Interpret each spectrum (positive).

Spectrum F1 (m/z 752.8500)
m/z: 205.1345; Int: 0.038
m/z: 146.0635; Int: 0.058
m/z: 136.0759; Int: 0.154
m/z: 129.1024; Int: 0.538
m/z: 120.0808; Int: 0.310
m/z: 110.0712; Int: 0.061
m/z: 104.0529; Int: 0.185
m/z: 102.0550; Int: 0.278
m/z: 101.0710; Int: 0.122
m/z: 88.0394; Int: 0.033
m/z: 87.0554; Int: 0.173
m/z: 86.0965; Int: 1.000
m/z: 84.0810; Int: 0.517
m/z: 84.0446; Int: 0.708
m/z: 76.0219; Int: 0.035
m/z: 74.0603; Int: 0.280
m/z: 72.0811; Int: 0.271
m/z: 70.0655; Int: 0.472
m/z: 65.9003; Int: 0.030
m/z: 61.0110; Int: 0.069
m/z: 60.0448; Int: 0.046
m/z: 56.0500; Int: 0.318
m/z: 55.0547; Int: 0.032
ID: Fragments with one fitting formula: 136.0759 C8H10NO+, 129.1024 C6H13N2O+, 120.0808 C8H10N+, 110.0712 C5H8N3+, 102.0550 C4H8NO2+, 101.0710 C4H9N2O+, 87.0554 C3H7N2O+, 86.0965 C5H12N+, 84.0810 C5H10N+, 84.0446 C4H6NO+, 74.0603 C3H8NO+, 72.0811 C4H10N+, 70.0655 C4H8N+, 56.0500 C3H6N+. Formula: undetermined. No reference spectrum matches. It comes off at 5.3 min.

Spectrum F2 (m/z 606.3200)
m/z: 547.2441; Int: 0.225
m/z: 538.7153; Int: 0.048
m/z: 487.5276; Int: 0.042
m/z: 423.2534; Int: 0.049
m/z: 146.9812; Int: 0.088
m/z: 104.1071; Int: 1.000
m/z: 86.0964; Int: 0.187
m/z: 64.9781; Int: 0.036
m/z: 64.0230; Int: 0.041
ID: Fragments with one fitting formula: 104.1071 C5H14NO+, 86.0964 C5H12N+. Formula: undetermined. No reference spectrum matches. It comes off at 5.3 min.

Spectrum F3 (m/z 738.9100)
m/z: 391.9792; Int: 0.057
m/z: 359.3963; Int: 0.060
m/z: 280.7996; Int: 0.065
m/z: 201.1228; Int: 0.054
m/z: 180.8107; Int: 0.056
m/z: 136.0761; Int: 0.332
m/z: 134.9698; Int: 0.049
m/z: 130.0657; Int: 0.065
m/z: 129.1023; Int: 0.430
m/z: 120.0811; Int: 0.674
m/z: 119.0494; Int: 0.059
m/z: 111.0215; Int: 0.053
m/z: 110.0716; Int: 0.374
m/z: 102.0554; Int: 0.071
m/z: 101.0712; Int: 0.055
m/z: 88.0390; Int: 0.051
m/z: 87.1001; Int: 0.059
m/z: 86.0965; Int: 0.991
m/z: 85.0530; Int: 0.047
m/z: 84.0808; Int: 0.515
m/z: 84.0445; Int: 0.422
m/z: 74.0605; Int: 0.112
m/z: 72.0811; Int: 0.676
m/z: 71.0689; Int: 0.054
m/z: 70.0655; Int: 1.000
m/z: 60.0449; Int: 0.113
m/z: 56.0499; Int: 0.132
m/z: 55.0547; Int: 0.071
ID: Fragments with one fitting formula: 136.0761 C8H10NO+, 130.0657 C9H8N+, 129.1023 C6H13N2O+, 120.0811 C8H10N+, 110.0716 C5H8N3+, 102.0554 C4H8NO2+, 101.0712 C4H9N2O+, 88.0390 C3H6NO2+, 86.0965 C5H12N+, 84.0808 C5H10N+, 84.0445 C4H6NO+, 74.0605 C3H8NO+, 72.0811 C4H10N+, 70.0655 C4H8N+, 60.0449 C2H6NO+, 56.0499 C3H6N+, 55.0547 C4H7+. Formula: undetermined. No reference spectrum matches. It comes off at 5.1 min.

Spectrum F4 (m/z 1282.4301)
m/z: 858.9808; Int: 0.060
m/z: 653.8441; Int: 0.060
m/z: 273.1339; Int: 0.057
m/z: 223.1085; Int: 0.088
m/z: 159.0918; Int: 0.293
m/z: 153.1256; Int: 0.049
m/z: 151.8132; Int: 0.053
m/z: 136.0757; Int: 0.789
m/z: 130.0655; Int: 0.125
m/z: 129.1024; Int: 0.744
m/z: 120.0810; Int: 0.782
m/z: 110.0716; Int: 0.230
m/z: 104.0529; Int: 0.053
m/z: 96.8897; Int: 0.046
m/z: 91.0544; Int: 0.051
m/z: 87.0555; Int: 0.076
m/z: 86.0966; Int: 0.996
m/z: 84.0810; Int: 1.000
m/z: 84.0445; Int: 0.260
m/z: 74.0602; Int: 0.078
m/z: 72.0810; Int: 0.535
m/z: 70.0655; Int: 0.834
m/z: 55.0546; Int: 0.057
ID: Fragments with one fitting formula: 159.0918 C10H11N2+, 136.0757 C8H10NO+, 130.0655 C9H8N+, 129.1024 C6H13N2O+, 120.0810 C8H10N+, 110.0716 C5H8N3+, 91.0544 C7H7+, 87.0555 C3H7N2O+, 86.0966 C5H12N+, 84.0810 C5H10N+, 84.0445 C4H6NO+, 74.0602 C3H8NO+, 72.0810 C4H10N+, 70.0655 C4H8N+, 55.0546 C4H7+. Formula: undetermined. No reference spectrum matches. It comes off at 4.8 min.

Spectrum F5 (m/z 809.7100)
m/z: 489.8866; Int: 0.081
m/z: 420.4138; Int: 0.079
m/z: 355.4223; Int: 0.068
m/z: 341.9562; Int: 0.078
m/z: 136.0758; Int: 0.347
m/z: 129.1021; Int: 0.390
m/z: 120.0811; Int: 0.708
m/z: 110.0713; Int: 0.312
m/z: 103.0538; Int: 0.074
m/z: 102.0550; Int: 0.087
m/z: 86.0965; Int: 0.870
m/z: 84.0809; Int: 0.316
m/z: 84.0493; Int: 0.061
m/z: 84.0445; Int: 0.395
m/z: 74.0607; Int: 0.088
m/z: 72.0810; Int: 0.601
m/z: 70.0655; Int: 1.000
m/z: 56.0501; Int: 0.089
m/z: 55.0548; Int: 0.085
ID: Fragments with one fitting formula: 136.0758 C8H10NO+, 129.1021 C6H13N2O+, 120.0811 C8H10N+, 110.0713 C5H8N3+, 103.0538 C8H7+, 102.0550 C4H8NO2+, 86.0965 C5H12N+, 84.0809 C5H10N+, 84.0445 C4H6NO+, 74.0607 C3H8NO+, 72.0810 C4H10N+, 70.0655 C4H8N+, 56.0501 C3H6N+, 55.0548 C4H7+. Formula: undetermined. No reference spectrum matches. It comes off at 5.7 min.

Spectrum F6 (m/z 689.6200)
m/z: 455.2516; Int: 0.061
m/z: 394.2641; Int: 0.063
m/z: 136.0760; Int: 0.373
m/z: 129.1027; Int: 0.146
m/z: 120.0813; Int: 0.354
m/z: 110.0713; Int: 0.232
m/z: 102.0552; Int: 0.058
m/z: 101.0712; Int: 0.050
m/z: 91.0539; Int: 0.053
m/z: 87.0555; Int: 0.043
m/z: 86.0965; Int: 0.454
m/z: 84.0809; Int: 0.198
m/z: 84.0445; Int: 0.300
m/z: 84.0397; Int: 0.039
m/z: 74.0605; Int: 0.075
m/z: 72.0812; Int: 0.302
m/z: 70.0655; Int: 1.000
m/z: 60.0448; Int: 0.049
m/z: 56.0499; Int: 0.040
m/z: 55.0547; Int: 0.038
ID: Formula candidates: C43H81N2O4+ (85% of fragment height). Under C43H81N2O4+: fragment formulas: 136.0760 C8H10NO+, 129.1027 C6H13N2O+, 120.0813 C8H10N+, 102.0552 C4H8NO2+, 101.0712 C4H9N2O+, 91.0539 C7H7+, 87.0555 C3H7N2O+, 86.0965 C5H12N+, 84.0809 C5H10N+, 84.0445 C4H6NO+, 74.0605 C3H8NO+, 72.0812 C4H10N+, 70.0655 C4H8N+, 60.0448 C2H6NO+, 56.0499 C3H6N+. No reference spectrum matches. It comes off at 5.0 min.

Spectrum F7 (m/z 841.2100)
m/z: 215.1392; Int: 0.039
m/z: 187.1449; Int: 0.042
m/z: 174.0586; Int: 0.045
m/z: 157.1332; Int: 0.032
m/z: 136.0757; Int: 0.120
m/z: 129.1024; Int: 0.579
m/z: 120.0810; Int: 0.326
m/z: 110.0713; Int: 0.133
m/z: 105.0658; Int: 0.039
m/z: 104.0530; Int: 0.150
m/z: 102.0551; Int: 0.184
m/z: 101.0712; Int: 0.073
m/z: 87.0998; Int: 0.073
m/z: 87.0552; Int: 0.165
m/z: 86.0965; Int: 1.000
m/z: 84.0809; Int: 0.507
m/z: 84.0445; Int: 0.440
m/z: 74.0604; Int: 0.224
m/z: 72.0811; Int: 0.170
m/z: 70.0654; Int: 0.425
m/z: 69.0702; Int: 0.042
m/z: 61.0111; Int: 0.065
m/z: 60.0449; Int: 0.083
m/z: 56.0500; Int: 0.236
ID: Fragments with one fitting formula: 136.0757 C8H10NO+, 129.1024 C6H13N2O+, 120.0810 C8H10N+, 110.0713 C5H8N3+, 102.0551 C4H8NO2+, 101.0712 C4H9N2O+, 87.0552 C3H7N2O+, 86.0965 C5H12N+, 84.0809 C5H10N+, 84.0445 C4H6NO+, 74.0604 C3H8NO+, 72.0811 C4H10N+, 70.0654 C4H8N+, 60.0449 C2H6NO+, 56.0500 C3H6N+. Formula: undetermined. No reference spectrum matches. It comes off at 5.7 min.

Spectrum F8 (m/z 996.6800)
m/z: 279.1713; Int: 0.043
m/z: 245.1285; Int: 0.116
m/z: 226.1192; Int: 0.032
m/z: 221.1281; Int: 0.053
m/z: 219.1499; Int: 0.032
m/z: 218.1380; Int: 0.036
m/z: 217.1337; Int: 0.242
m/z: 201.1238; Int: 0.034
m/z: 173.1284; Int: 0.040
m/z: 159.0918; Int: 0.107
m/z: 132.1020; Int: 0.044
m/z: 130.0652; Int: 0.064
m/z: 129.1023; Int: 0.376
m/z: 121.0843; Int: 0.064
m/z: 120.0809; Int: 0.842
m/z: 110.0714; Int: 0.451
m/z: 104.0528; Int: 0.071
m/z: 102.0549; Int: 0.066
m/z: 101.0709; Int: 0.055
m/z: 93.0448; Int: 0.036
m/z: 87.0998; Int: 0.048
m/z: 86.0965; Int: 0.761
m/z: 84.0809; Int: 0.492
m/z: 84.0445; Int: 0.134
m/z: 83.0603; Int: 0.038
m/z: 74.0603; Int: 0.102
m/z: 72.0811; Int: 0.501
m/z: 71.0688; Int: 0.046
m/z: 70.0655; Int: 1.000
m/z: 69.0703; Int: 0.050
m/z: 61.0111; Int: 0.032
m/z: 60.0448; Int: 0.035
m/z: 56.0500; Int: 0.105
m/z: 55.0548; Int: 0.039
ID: Fragments with one fitting formula: 159.0918 C10H11N2+, 130.0652 C9H8N+, 129.1023 C6H13N2O+, 120.0809 C8H10N+, 110.0714 C5H8N3+, 102.0549 C4H8NO2+, 101.0709 C4H9N2O+, 86.0965 C5H12N+, 84.0809 C5H10N+, 84.0445 C4H6NO+, 74.0603 C3H8NO+, 72.0811 C4H10N+, 70.0655 C4H8N+, 56.0500 C3H6N+. Formula: undetermined. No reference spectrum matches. It comes off at 4.5 min.

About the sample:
Organism or sample type: Mus musculus
Acquired on: Q Exactive
Material: pancreas
Extract: methanol-water (1:1)
Method: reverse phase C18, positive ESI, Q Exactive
Study: ABX 3D Mouse Plates 1-16
MassIVE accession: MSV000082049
